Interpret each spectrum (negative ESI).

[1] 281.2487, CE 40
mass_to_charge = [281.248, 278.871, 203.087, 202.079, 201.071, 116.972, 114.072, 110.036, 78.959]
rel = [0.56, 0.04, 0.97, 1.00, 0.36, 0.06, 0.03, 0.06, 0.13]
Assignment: Ion formula C18H33O2-; adduct and structure open. Much of the strong signal is not assigned to this ion. RT = 7.8 min

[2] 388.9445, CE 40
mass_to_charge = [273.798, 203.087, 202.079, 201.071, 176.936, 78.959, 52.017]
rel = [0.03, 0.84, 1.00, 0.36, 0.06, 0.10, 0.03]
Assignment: Tentative composition C5H12O14P3-. Much of the strong signal is not assigned to this ion. RT = 7.8 min

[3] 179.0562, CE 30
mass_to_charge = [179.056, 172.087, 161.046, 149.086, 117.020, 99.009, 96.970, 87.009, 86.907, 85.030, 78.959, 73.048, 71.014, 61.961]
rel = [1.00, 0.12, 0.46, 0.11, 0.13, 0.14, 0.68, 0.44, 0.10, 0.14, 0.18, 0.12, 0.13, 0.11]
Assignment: Ion formula C6H11O6-; adduct and structure open. Likely class: Organooxygen compounds. RT = 7.8 min.
Annotated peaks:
- 71.014 C3H3O2-
- 85.030 C4H5O2-
- 87.009 C3H3O3-
- 99.009 C4H3O3-
- 117.020 C4H5O4-
- 161.046 C6H9O5-
- 179.056 C6H11O6- (precursor)

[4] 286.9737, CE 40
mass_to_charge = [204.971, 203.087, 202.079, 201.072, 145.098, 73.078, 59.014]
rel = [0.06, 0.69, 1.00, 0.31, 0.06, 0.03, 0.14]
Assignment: By mass alone: 59.014 C2H3O2-. RT = 7.7 min

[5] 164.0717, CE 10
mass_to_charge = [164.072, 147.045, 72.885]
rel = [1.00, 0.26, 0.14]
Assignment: Likely formula C9H11NO2 ([M-H]-, ion C9H10NO2-). A better scan would help confirm this. RT = 7.8 min.
Annotated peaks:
- 147.045 C9H7O2-
- 164.072 C9H10NO2- (precursor)

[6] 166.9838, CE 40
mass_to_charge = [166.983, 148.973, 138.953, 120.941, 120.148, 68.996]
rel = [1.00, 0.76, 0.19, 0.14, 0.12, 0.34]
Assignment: Reads as inorganic or metal-containing ion. RT = 7.8 min

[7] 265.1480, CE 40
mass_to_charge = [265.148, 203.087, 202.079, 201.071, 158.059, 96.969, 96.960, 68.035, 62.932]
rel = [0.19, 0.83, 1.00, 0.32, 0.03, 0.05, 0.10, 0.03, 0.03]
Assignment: Ion formula C12H25O4S-; adduct and structure open. Much of the strong signal is not assigned to this ion. RT = 7.8 min

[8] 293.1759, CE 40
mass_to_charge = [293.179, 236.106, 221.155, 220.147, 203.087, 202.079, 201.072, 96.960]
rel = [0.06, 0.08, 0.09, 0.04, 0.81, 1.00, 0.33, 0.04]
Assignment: Tentative composition C17H25O4-. Much of the strong signal is not assigned to this ion. RT = 7.8 min

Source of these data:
MS platform: Thermo Orbitrap Exploris 120
Preparation in this study: Cells extracted with cold 80% methanol, sonicated, dried and reconstituted. HILIC (Z-HILIC) LC with Orbitrap Exploris 120, negative ESI, full scan m/z 70-1050 at 120000 resolution, data-dependent MS2.
Run type: pooled QC
This injection: material: Tumor cells; chromatography: HILIC; Atlantis Premier BEH Z-HILIC Column (2.1 × 100 mm, 1.7 μm)
Project: Metabolic Flux Analysis of Glycolysis and the Pentose Phosphate Pathway Using U-¹³C-Glucose Stable Isotope Tracing in Wild-type and sgTIGAR HT-29 Cl.16E Cells
